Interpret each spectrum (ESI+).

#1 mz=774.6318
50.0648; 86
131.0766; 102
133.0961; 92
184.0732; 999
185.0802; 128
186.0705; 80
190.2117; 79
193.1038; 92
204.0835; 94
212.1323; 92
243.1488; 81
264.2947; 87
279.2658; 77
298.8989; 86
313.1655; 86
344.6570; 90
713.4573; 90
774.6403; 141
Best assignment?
C44H89NO7P+; most likely C44H88NO7P as [M+H]+. No structure assigned. This scan alone may not settle the call. Confidence 0.79. Retention 431 s.
Assigned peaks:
  184.0732 C5H15NO4P+
  185.0802 C9H13O4+
  774.6403 C44H89NO7P+ (precursor)

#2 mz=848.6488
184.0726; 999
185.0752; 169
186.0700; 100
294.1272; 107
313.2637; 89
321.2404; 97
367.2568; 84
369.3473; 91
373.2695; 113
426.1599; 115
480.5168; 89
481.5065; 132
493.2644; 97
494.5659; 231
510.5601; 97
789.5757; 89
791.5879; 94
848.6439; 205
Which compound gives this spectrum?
Ion formula probably C48H92NNaO7P+. Another ion of the same compound would help confirm this. Confidence 0.56. Retention 559 s.
Assigned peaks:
  373.2695 C22H38NaO3+
  494.5659 C34H72N+
  510.5601 C34H72NO+
  789.5757 C45H83NaO7P+ (loss of C3H9N)
  791.5879 C45H85NaO7P+ (loss of C3H7N)
  848.6439 C48H92NNaO7P+ (precursor)

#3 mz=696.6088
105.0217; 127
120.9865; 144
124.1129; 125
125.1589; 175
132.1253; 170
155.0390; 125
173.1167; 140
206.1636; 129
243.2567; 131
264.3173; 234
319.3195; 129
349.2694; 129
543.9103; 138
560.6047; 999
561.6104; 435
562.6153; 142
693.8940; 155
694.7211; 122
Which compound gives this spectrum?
Small ions: 124.1129 C8H14N+. Retention 653 s.

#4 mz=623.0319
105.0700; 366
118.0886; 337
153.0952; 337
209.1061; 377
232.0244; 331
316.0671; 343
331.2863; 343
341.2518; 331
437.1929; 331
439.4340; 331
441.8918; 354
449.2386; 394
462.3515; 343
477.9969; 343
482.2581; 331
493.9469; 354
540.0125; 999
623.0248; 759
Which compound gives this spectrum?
Small ions: 105.0700 C8H9+. Retention 312 s.

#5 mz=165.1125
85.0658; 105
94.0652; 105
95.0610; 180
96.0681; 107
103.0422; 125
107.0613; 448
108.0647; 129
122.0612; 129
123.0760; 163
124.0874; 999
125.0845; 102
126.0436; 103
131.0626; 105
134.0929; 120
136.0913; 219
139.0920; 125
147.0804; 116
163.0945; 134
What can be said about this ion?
Ion formula probably C8H13N4+. This scan alone may not settle the call. Confidence 0.56. Retention 786 s.
Assigned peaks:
  94.0652 C6H8N+ (loss of C2H5N3)
  95.0610 C5H7N2+ (loss of C3H6N2)
  103.0422 C7H5N+•
  107.0613 C6H7N2+ (loss of C2H6N2)
  124.0874 C6H10N3+ (loss of C2H3N)

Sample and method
Species named by the depositors: Pseudomonas aeruginosa group
Instrument: maXis
Study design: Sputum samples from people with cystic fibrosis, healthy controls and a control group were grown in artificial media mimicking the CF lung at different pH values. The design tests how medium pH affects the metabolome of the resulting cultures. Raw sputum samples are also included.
Material: sputum culture in artificial CF medium
Setting: pH 8
Health: cystic fibrosis
Data set: WinCF pH Experiments
